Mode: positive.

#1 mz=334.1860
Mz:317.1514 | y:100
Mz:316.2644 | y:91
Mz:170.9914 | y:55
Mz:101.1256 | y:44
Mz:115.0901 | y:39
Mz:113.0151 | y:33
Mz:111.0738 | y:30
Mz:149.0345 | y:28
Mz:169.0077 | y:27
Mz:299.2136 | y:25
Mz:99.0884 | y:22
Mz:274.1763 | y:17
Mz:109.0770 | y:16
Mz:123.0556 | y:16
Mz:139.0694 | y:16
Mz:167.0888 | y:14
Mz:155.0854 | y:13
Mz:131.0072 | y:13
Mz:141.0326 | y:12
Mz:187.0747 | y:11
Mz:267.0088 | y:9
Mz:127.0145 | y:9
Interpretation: Fragments with one fitting formula: 123.0556 C6H7N2O+. Retention time: 83.5 min.

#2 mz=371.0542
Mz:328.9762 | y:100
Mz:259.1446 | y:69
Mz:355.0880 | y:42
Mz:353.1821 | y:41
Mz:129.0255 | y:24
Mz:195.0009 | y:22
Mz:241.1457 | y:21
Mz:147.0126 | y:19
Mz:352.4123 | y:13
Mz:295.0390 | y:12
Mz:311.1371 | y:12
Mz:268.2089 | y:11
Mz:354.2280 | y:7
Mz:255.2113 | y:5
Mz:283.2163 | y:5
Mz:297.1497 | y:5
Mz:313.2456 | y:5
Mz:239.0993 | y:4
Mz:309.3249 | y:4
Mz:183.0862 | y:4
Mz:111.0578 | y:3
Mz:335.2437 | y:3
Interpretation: Likely metal adduct ion. A better scan would help confirm this. Retention time: 84.2 min.

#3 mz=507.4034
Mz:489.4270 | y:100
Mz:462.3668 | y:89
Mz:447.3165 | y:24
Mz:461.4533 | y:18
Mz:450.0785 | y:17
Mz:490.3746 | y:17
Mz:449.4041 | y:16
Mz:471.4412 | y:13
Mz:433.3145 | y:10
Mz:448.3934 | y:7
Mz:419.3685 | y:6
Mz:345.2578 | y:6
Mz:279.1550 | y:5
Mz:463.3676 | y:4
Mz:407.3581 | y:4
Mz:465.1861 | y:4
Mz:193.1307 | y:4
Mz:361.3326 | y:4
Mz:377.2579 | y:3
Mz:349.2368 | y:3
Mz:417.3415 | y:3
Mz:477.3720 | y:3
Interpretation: Ion formula probably C31H55O5+. A better scan would help confirm this. Some main peaks are unassigned, so the spectrum may be mixed. Retention time: 86.1 min.

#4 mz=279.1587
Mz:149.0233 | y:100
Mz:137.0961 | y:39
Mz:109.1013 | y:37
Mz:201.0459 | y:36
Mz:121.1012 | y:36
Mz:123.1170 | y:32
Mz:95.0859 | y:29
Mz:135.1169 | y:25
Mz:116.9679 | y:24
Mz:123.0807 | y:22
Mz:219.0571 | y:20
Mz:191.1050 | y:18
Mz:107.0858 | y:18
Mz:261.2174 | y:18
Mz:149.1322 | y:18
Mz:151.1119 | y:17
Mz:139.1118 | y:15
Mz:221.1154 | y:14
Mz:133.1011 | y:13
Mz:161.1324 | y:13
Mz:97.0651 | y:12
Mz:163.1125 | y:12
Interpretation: Ion C16H23O4+, likely [M+H]+ of C16H22O4; structure open. Class: Benzene and substituted derivatives. Retention time: 84.3 min.
Candidates for C16H22O4 [M+H]+, with the chance of each: 0.30 Dibutyl phthalate, CCCCOC(=O)c1ccccc1C(=O)OCCCC; 0.07 Diisobutyl phthalate, CC(C)COC(=O)c1ccccc1C(=O)OCC(C)C; 0.06 MEHP, CCCCC(CC)COC(=O)c1ccccc1C(=O)O; 0.04 Octyl hydrogen phthalate, CCCCCCCCOC(=O)c1ccccc1C(=O)O; 0.04 Di-tert-butyl phthalate, CC(C)(C)OC(=O)c1ccccc1C(=O)OC(C)(C)C; 0.49 not listed
Fragment ions: 163.1125: C11H15O+; 161.1324: C12H17+; 151.1119: C10H15O+; 149.1322: C11H17+; 149.0233: C8H5O3+; 139.1118: C9H15O+; 137.0961: C9H13O+; 135.1169: C10H15+; 133.1011: C10H13+; 123.1170: C9H15+; 123.0807: C8H11O+; 121.1012: C9H13+; 109.1013: C8H13+; 107.0858: C8H11+; 97.0651: C6H9O+; 95.0859: C7H11+

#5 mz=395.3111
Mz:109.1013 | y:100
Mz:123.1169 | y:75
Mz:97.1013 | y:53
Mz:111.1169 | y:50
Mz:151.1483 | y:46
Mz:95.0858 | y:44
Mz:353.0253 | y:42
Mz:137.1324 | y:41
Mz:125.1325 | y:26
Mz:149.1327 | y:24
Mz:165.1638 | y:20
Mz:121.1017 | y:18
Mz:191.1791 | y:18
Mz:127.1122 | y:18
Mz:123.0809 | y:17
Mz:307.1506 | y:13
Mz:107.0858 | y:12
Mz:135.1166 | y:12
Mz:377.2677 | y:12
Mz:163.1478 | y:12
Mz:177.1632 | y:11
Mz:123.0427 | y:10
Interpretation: Fragments with one fitting formula: 165.1638 C12H21+, 163.1478 C12H19+, 151.1483 C11H19+, 149.1327 C11H17+, 137.1324 C10H17+, 135.1166 C10H15+, 127.1122 C8H15O+, 125.1325 C9H17+, 123.1169 C9H15+, 123.0809 C8H11O+, 121.1017 C9H13+, 111.1169 C8H15+, 109.1013 C8H13+, 107.0858 C8H11+, 97.1013 C7H13+, 95.0858 C7H11+. Retention time: 82.7 min.

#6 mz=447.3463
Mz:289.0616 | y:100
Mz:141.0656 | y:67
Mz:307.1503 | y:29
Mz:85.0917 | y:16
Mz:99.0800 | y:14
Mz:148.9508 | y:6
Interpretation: Ion formula probably C28H47O4+. Some main peaks are unassigned, so the spectrum may be mixed. Retention time: 80.4 min.

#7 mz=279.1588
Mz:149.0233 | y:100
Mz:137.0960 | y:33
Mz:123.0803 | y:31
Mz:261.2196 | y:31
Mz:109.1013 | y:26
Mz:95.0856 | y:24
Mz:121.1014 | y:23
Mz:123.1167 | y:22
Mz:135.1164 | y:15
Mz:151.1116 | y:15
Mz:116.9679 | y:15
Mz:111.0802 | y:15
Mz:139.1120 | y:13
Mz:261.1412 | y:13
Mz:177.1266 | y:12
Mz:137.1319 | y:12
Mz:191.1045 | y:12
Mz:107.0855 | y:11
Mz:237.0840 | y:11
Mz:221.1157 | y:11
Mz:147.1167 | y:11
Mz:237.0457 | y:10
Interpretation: Ion C16H23O4+, likely [M+H]+ of C16H22O4; structure open. Class: Benzene and substituted derivatives. Retention time: 82.2 min.
Candidates for C16H22O4 [M+H]+, with the chance of each: 0.26 Dibutyl phthalate, CCCCOC(=O)c1ccccc1C(=O)OCCCC; 0.09 MEHP, CCCCC(CC)COC(=O)c1ccccc1C(=O)O; 0.08 Diisobutyl phthalate, CC(C)COC(=O)c1ccccc1C(=O)OCC(C)C; 0.04 Octyl hydrogen phthalate, CCCCCCCCOC(=O)c1ccccc1C(=O)O; 0.53 not listed
Fragment ions: 177.1266: C12H17O+; 151.1116: C10H15O+; 149.0233: C8H5O3+; 147.1167: C11H15+; 139.1120: C9H15O+; 137.1319: C10H17+; 137.0960: C9H13O+; 135.1164: C10H15+; 123.1167: C9H15+; 123.0803: C8H11O+; 121.1014: C9H13+; 111.0802: C7H11O+; 109.1013: C8H13+; 107.0855: C8H11+; 95.0856: C7H11+

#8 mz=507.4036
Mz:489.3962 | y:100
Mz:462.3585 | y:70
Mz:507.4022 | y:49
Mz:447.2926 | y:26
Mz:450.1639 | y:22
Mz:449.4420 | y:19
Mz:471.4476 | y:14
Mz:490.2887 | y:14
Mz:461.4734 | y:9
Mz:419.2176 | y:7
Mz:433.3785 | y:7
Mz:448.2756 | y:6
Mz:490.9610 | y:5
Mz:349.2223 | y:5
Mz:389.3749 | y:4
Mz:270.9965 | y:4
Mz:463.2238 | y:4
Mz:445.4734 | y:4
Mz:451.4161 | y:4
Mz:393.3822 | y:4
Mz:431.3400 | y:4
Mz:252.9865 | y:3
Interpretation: Ion formula probably C31H55O5+. Retention time: 85.0 min.

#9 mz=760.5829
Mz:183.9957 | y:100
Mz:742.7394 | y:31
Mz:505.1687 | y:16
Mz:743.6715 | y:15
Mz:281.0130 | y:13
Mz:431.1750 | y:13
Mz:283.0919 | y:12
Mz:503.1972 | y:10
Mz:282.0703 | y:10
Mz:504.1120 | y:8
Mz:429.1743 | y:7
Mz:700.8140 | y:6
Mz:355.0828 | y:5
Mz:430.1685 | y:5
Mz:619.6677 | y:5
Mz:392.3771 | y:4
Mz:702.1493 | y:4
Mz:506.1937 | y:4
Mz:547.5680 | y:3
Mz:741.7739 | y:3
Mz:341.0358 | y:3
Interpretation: Composition C42H83NO8P+; not identified further. A better scan would help confirm this. Retention time: 80.4 min.

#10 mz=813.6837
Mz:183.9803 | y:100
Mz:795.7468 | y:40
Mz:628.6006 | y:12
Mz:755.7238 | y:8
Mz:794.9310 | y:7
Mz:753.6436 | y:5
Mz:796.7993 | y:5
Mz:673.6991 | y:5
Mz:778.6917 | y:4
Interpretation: Tentatively the lipid SM 42:1;O3 (C47H95N2O7P, [M+H-H2O]+). Retention time: 84.2 min.
Fragment ions: 673.6991: C45H89N2O+

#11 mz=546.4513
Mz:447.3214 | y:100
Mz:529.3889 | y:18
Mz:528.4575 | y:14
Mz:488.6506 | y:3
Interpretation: Ion formula probably C34H60NO4+. A better scan would help confirm this. Some main peaks are unassigned, so the spectrum may be mixed. Retention time: 82.5 min.

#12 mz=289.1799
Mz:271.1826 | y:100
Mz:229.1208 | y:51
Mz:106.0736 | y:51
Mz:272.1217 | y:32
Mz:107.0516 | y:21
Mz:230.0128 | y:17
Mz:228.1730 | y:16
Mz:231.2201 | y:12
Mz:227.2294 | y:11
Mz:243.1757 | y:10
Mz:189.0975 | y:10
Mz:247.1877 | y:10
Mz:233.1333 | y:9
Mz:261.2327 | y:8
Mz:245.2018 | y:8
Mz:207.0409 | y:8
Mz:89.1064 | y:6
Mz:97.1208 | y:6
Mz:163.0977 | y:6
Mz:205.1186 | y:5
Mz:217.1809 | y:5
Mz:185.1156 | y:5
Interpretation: Losses from the precursor: CH2O2 to 243.1757. Retention time: 84.5 min.

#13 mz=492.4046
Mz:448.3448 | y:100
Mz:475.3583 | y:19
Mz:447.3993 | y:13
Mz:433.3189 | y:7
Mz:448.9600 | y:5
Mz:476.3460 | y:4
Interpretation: Ion formula probably C30H54NO4+. A better scan would help confirm this. Retention time: 83.1 min.

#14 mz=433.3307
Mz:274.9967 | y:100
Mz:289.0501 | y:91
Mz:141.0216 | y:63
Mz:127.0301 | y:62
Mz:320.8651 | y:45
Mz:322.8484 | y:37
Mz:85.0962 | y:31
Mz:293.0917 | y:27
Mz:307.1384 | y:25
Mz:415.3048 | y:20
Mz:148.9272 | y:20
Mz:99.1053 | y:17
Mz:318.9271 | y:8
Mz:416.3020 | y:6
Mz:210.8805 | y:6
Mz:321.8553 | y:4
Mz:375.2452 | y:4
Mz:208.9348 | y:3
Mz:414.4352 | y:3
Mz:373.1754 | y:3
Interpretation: Ion formula probably C27H45O4+. This ion alone may not settle the call. Some main peaks are unassigned, so the spectrum may be mixed. Retention time: 81.0 min.

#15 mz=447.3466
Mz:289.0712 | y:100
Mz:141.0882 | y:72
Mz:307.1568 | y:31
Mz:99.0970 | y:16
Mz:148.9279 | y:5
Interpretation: Ion formula probably C28H47O4+. Some main peaks are unassigned, so the spectrum may be mixed. Retention time: 84.5 min.

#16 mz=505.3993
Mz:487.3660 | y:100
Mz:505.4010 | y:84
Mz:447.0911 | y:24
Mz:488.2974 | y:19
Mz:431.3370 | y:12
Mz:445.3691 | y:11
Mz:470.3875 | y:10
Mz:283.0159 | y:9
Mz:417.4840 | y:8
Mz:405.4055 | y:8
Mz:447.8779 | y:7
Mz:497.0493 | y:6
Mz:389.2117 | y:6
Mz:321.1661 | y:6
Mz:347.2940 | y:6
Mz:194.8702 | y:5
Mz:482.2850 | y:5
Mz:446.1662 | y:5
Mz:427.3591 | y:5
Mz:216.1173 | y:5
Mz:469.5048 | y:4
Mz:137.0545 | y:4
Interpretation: Ion formula probably C30H53N2O4+. A better scan would help confirm this. Retention time: 82.0 min.
Fragment ions: 505.4010: C30H53N2O4+ (precursor); 487.3660: C30H49NO4+•; 445.3691: C29H49O3+ (CH4N2O lost); 427.3591: C29H47O2+ (CH6N2O2 lost); 347.2940: C23H39O2+

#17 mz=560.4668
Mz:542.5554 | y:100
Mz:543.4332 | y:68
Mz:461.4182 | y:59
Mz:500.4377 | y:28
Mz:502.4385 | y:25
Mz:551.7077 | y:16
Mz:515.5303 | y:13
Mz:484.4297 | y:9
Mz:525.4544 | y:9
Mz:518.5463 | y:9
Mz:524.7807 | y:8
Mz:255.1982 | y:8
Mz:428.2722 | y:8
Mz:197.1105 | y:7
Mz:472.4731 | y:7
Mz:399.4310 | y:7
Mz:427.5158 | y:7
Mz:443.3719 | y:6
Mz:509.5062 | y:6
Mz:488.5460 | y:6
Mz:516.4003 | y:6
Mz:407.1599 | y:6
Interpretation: Ion formula probably C35H62NO4+. A better scan would help confirm this. Retention time: 82.6 min.

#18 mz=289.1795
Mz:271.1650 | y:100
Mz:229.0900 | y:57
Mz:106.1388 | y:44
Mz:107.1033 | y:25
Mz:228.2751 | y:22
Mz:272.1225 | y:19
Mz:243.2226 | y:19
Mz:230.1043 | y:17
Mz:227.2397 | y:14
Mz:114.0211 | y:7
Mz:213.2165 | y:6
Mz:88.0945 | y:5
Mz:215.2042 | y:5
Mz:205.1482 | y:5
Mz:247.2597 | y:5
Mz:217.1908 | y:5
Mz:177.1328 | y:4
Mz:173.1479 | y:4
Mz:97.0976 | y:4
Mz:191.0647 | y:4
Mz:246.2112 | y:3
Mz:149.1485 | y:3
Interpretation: Ion formula probably C18H25O3+. Some main peaks are unassigned, so the spectrum may be mixed. Retention time: 80.3 min.

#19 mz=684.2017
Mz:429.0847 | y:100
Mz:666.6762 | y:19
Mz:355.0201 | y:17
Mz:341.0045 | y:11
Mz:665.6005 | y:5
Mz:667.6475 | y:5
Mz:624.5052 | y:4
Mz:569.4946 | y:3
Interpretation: Likely siloxane background ion. A better scan would help confirm this. Retention time: 80.9 min.

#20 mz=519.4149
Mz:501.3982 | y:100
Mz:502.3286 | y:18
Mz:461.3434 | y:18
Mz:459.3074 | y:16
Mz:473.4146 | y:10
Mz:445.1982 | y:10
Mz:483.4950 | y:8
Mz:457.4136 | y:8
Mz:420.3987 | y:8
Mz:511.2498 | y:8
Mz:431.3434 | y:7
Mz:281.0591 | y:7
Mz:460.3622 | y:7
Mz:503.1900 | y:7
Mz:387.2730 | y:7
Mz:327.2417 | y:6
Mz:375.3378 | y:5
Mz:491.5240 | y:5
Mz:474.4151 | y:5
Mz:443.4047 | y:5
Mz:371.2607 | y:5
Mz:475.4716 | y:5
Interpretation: Ion formula probably C31H55N2O4+. Retention time: 81.2 min.

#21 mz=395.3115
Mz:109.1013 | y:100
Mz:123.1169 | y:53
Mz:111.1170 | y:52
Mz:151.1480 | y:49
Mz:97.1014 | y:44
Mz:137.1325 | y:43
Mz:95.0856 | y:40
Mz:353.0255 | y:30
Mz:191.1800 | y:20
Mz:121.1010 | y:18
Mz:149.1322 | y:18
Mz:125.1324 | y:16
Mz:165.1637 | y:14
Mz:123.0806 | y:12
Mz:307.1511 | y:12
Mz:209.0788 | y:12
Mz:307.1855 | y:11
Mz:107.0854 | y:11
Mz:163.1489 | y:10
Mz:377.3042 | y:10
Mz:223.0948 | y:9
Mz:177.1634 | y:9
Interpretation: Fragments with one fitting formula: 165.1637 C12H21+, 163.1489 C12H19+, 151.1480 C11H19+, 149.1322 C11H17+, 137.1325 C10H17+, 125.1324 C9H17+, 123.1169 C9H15+, 123.0806 C8H11O+, 121.1010 C9H13+, 111.1170 C8H15+, 109.1013 C8H13+, 107.0854 C8H11+, 97.1014 C7H13+, 95.0856 C7H11+. Tentative formulas, best first: C19H43N2O6+ (score 0.14, explains 81%). Retention time: 85.4 min.

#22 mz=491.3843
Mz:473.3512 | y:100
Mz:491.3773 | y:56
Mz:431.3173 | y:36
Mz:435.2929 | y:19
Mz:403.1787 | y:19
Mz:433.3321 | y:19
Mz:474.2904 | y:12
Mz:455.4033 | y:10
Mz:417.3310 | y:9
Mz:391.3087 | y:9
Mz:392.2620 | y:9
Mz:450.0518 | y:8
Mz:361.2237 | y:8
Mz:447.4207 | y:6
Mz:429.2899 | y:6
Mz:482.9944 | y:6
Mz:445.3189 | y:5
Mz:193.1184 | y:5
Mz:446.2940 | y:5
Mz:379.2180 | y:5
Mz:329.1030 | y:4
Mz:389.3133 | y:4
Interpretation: Tentative formulas, best first: C29H51N2O4+ (score 0.18, explains 45%). Retention time: 83.3 min.

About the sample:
Organism or sample type: Mus musculus
Instrument: LTQ Orbitrap Velos Pro
Preparation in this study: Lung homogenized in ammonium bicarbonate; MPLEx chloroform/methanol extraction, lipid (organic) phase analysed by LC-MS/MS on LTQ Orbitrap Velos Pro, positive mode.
Sample: time: 1 days; material: lung; method: lipidomics LC-MS/MS positive mode, LTQ Orbitrap Velos Pro
Title: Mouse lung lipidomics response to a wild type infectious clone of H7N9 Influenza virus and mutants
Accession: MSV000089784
